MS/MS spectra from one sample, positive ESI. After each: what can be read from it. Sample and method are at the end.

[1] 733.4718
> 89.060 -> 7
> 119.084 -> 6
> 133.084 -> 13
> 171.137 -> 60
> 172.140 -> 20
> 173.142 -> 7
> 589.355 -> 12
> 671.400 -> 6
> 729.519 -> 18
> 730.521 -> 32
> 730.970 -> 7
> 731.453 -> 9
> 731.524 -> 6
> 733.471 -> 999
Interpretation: C36H70NaO13+; most likely C36H70O13 as [M+Na]+. No structure assigned. RT = 7.0 min

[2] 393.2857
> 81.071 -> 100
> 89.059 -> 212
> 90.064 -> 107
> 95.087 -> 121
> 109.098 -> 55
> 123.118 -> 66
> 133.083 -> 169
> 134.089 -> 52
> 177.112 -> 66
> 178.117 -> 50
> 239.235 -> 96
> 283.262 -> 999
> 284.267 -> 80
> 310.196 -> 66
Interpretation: Ion formula probably C20H41O7+. This scan alone may not settle the call. Confidence 0.81. RT = 7.4 min.
Peaks:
283.262 C18H35O2+
239.235 C16H31O+
89.059 C4H9O2+
81.071 C6H9+

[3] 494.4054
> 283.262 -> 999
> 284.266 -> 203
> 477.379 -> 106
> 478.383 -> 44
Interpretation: The ion is C26H56NO7+. Much of the strong signal is not assigned to this ion. RT = 7.5 min

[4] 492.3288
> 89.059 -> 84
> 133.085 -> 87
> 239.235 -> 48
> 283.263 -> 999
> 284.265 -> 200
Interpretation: Ion formula probably C28H46NO6+. This scan alone may not settle the call. Confidence 0.70. RT = 7.3 min.
Peaks:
283.263 C18H35O2+
239.235 C16H31O+

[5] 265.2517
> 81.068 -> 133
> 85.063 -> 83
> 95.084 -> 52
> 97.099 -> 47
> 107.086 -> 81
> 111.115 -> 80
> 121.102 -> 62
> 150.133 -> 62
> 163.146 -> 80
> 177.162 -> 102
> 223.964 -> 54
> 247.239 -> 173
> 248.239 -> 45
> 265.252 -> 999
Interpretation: The ion is C18H33O+. RT = 7.7 min

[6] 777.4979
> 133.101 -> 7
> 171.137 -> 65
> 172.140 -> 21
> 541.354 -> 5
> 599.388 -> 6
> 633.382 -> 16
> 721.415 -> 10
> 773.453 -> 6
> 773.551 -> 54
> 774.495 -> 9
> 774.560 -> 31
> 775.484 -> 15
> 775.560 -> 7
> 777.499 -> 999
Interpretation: Ion formula probably C38H74NaO14+. RT = 7.0 min

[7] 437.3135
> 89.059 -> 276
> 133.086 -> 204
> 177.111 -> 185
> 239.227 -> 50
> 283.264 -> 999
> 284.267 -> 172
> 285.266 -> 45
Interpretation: Ion formula probably C28H41N2O2+. This scan alone may not settle the call. Confidence 0.79. RT = 7.4 min.
Peaks:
283.264 C18H35O2+

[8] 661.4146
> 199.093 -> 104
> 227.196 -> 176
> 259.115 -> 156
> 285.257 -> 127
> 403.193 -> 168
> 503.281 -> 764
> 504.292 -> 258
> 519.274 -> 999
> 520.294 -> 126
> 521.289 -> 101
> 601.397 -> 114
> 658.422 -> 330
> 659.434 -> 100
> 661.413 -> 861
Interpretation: C32H62NaO12+; most likely C32H62O12 as [M+Na]+. No structure assigned. This scan alone may not settle the call. Confidence 0.75. RT = 7.0 min.
Peaks:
661.413 C32H62NaO12+ precursor
601.397 C32H57O10+
519.274 C23H44NaO11+
503.281 C23H44NaO10+
403.193 C17H32NaO9+
285.257 C21H33+
259.115 C10H20NaO6+
199.093 C8H16NaO4+

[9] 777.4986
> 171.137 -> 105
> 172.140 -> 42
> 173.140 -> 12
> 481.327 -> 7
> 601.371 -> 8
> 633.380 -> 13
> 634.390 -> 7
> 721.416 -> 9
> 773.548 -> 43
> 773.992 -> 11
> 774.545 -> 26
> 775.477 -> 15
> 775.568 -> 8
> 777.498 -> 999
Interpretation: Ion formula probably C38H74NaO14+. RT = 7.0 min

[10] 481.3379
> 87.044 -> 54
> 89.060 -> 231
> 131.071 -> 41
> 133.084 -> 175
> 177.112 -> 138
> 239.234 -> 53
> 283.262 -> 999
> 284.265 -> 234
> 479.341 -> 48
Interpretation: Low-mass fragments fit 89.060 C4H9O2+, 87.044 C4H7O2+. Possible markers: 89.060 (polyethylene glycol unit). No formula scored well. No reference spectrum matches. RT = 7.3 min

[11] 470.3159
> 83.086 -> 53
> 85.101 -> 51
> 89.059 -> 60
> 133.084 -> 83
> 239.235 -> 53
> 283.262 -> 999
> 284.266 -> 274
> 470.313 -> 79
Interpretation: Low-mass fragments fit 89.059 C4H9O2+, 85.101 C6H13+, 83.086 C6H11+. No formula scored well. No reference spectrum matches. RT = 7.3 min

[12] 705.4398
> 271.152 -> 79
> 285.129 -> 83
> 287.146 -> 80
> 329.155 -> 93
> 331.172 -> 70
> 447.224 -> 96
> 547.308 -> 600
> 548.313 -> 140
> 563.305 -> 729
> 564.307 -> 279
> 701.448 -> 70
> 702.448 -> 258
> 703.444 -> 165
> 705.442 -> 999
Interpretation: C34H66NaO13+; most likely C34H66O13 as [M+Na]+. No structure assigned. Confidence 0.79. RT = 7.0 min.
Peaks:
705.442 C34H66NaO13+ precursor
563.305 C25H48NaO12+
547.308 C25H48NaO11+
329.155 C14H26NaO7+
287.146 C12H24NaO6+
285.129 C12H22NaO6+
271.152 C12H24NaO5+

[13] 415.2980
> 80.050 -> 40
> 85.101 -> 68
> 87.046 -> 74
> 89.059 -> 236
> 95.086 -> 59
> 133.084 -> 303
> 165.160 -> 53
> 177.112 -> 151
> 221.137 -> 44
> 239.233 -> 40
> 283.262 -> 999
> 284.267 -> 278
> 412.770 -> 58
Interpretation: Low-mass fragments fit 95.086 C7H11+, 89.059 C4H9O2+, 85.101 C6H13+. Possible markers: 89.059 (polyethylene glycol unit). No formula scored well. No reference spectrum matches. RT = 7.4 min

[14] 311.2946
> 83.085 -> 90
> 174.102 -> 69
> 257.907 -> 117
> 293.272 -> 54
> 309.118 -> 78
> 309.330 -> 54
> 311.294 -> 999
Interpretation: Ion formula probably C20H39O2+. RT = 7.8 min

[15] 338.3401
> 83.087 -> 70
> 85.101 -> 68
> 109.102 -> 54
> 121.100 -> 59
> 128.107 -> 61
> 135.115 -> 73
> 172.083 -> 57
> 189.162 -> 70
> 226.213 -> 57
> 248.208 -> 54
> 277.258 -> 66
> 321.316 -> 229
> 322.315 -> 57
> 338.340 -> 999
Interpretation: The ion is C22H44NO+. This scan alone may not settle the call. RT = 7.1 min

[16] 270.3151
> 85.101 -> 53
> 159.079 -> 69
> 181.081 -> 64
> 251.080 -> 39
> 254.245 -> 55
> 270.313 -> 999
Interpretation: The ion is C18H40N+. RT = 7.1 min

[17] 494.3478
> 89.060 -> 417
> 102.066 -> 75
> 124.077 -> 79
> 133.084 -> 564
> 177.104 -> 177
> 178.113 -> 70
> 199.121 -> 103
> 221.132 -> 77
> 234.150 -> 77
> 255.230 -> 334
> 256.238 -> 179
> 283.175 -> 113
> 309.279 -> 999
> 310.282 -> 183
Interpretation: Ion formula probably C28H48NO6+. Confidence 0.60. RT = 7.4 min.
Peaks:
309.279 C20H37O2+
255.230 C16H31O2+
234.150 C14H20NO2+
221.132 C17H17+

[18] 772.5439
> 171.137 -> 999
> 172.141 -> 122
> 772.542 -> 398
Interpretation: [M+NH4]+ of C38H74O14, probably CCCCCCCC(=O)OCCOCCOCCOCCOCCOCCOCCOCCOCCOCCOCCOC(=O)CCCCCCC. Confidence 0.72. RT = 7.0 min.
Candidates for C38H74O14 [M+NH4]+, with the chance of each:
CCCCCCCC(=O)OCCOCCOCCOCCOCCOCCOCCOCCOCCOCCOCCOC(=O)CCCCCCC (0.72)
CCCCCCCC(=O)OCCOCCOCCOCCOCCOCCOCCOCCOCCOCCOCCOC(=O)C(CC)CCCC (0.06)
CCCCC(CC)C(=O)OCCOCCOCCOCCOCCOCCOCCOCCOCCOCCOCCOC(=O)C(CC)CCCC (0.04)
none of these (0.18)
Peaks:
772.542 C38H78NO14+ precursor
171.137 C10H19O2+ from *CCOC(=O)CCCCCCC

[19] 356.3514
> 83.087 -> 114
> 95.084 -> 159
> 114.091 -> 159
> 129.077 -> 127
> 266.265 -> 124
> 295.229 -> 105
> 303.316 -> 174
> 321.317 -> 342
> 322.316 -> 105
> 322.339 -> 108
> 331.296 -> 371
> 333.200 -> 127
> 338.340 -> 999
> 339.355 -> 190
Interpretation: The ion is C22H46NO2+. RT = 7.1 min

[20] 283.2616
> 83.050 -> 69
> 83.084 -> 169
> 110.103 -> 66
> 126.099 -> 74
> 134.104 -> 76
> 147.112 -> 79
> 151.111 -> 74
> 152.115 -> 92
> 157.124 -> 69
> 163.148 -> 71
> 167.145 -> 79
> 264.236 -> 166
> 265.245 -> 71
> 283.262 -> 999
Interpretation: The ion is C18H35O2+. This scan alone may not settle the call. RT = 7.3 min

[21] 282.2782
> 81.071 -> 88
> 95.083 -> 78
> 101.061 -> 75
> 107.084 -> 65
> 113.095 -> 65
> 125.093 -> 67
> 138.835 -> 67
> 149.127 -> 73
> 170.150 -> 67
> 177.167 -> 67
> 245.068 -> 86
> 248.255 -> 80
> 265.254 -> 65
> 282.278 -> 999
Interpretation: Ion formula probably C18H36NO+. RT = 7.2 min

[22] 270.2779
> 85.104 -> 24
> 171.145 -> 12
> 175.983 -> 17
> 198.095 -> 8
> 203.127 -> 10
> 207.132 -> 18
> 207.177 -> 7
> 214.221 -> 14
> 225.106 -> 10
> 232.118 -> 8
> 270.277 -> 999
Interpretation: Ion formula probably C17H36NO+. This scan alone may not settle the call. RT = 7.6 min

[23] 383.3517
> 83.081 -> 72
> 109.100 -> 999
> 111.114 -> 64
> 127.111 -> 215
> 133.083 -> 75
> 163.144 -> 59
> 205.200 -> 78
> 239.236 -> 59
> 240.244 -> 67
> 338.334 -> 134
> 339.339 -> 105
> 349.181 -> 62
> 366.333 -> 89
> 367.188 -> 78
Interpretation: The ion is C24H47O3+. Much of the strong signal is not assigned to this ion. RT = 7.8 min

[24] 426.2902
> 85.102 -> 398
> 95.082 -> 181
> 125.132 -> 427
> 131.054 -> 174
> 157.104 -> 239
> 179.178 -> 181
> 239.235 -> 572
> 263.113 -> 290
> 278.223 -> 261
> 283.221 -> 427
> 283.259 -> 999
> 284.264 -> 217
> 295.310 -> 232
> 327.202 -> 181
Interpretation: Low-mass fragments fit 125.132 C9H17+, 85.102 C6H13+. No formula scored well. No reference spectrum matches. RT = 7.4 min

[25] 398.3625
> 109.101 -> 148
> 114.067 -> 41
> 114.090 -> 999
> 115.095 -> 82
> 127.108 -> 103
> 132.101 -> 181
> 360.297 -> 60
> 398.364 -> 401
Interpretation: Likely 6-(octadecanoylamino)hexanoic acid, CCCCCCCCCCCCCCCCCC(=O)NCCCCCC(=O)O or a close isomer (C24H47NO3, [M+H]+). Confidence 0.70. RT = 7.8 min.
Candidates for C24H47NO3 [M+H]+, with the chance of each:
6-(octadecanoylamino)hexanoic acid, CCCCCCCCCCCCCCCCCC(=O)NCCCCCC(=O)O (0.70)
none of these (0.30)
Peaks:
398.364 C24H48NO3+ precursor
114.090 C6H12NO+
109.101 C8H13+

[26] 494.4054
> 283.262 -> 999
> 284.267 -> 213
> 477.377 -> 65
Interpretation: The ion is C26H56NO7+. Much of the strong signal is not assigned to this ion. RT = 7.5 min

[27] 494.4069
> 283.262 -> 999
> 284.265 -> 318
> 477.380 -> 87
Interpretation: The ion is C26H56NO7+. Much of the strong signal is not assigned to this ion. RT = 7.5 min

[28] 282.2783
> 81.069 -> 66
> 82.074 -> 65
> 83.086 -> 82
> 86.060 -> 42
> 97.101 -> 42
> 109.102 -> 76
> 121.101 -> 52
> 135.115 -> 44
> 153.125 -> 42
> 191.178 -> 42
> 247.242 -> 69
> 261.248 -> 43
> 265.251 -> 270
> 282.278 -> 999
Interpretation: Probably FA 18:1 amide, C18H35NO, as [M+H]+. Confidence 0.90. RT = 7.2 min.
Peaks:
282.278 C18H36NO+ precursor
265.251 C18H33O+
247.242 C18H31+
121.101 C9H13+
97.101 C7H13+
86.060 C4H8NO+
83.086 C6H11+
81.069 C6H9+

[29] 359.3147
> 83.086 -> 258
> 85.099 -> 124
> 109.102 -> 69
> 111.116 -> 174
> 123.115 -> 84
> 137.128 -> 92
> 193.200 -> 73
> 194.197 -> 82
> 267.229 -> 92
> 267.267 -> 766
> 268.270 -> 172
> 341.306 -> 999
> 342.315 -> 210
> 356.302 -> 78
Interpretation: The ion is C21H43O4+. This scan alone may not settle the call. Confidence 0.98. RT = 7.7 min.
Peaks:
341.306 C21H41O3+
267.267 C18H35O+
111.116 C8H15+
109.102 C8H13+
83.086 C6H11+

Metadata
Organism or sample type: Homo sapiens
MS platform: maXis impact HD
Sample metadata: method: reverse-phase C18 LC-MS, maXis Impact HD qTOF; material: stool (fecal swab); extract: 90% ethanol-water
Title: American Gut Phase 1 - Metabolomics
Repository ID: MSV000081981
